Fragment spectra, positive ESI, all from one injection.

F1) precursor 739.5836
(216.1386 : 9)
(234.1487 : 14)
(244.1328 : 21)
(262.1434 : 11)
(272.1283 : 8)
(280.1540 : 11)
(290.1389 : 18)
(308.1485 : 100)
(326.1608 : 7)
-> Formula candidates: C42H79N2O8+ 0.37. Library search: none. RT = 6.5 min

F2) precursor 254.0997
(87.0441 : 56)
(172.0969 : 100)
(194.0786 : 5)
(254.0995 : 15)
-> [M+Na]+ of C10H17NO5; best candidate, uncertain: 2-[acetyl(2-acetyloxyethyl)amino]ethyl acetate, CC(=O)OCCN(CCOC(C)=O)C(C)=O. Likely class: Carboxylic acids and derivatives. RT = 6.6 min.
Assigned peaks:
- 87.0441 C4H7O2+
- 172.0969 C8H14NO3+
- 194.0786 C8H13NNaO3+
- 254.0995 C10H17NNaO5+ (precursor)
Structure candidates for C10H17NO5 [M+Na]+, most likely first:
- 2-[acetyl(2-acetyloxyethyl)amino]ethyl acetate, CC(=O)OCCN(CCOC(C)=O)C(C)=O 65%
- something else 35%

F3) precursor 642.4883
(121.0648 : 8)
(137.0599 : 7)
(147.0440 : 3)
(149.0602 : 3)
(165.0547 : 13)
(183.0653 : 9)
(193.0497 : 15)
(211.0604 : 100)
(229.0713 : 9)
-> [M+NH4]+ of C36H64O8; a weak lead is 4,6-bis(tridecoxycarbonyl)cyclohexane-1,3-dicarboxylic acid, CCCCCCCCCCCCCOC(=O)C1CC(C(=O)OCCCCCCCCCCCCC)C(C(=O)O)CC1C(=O)O or something close to it. Likely class: Carboxylic acids and derivatives. RT = 6.6 min.
Assigned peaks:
- 121.0648 C8H9O+
- 137.0599 C8H9O2+
- 165.0547 C9H9O3+
- 183.0653 C9H11O4+
- 193.0497 C10H9O4+
- 211.0604 C10H11O5+
- 229.0713 C10H13O6+

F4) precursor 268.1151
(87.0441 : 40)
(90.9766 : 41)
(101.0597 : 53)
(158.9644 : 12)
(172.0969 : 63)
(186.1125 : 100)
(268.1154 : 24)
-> Ion formula probably C11H19NNaO5+. Another ion of the same compound would help confirm this. RT = 6.6 min.
Assigned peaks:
- 87.0441 C4H7O2+
- 101.0597 C5H9O2+
- 172.0969 C8H14NO3+
- 186.1125 C9H16NO3+
- 268.1154 C11H19NNaO5+ (precursor)

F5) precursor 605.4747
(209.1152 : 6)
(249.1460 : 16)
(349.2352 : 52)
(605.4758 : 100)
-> Ion formula probably C35H66NaO6+. RT = 6.6 min.
Assigned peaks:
- 209.1152 C10H18NaO3+
- 249.1460 C13H22NaO3+
- 349.2352 C19H34NaO4+
- 605.4758 C35H66NaO6+ (precursor)

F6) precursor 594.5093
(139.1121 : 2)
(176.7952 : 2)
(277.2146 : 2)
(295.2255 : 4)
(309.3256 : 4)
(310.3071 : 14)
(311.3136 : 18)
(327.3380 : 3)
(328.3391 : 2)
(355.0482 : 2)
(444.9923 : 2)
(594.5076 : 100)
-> Ion formula probably C36H68NO5+. A better scan would help confirm this. RT = 6.6 min

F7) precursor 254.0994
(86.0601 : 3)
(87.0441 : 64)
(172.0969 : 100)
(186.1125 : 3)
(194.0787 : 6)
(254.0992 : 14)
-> [M+Na]+ of C10H17NO5; best candidate, uncertain: 2-[acetyl(2-acetyloxyethyl)amino]ethyl acetate, CC(=O)OCCN(CCOC(C)=O)C(C)=O. RT = 6.7 min.
Assigned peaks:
- 87.0441 C4H7O2+
- 172.0969 C8H14NO3+
- 194.0787 C8H13NNaO3+
- 254.0992 C10H17NNaO5+ (precursor)
Structure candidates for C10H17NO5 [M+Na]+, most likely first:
- 2-[acetyl(2-acetyloxyethyl)amino]ethyl acetate, CC(=O)OCCN(CCOC(C)=O)C(C)=O 65%
- something else 35%

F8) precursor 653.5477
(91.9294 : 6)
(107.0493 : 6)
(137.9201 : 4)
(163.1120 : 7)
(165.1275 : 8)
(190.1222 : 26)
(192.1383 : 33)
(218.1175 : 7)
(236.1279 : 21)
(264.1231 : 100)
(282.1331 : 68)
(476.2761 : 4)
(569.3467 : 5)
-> Fragments with one fitting formula: 163.1120 C11H15O+, 107.0493 C7H7O+. Formula candidates: C38H73N2O6+ 0.09. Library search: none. RT = 6.7 min

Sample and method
Organism or sample type: Zea mays, Bacillus subtilis
Mass spectrometer: Q-Exactive
Preparation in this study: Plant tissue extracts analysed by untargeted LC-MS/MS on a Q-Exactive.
Time: time point T4
Material: seed
Study: Corn Time Laps II
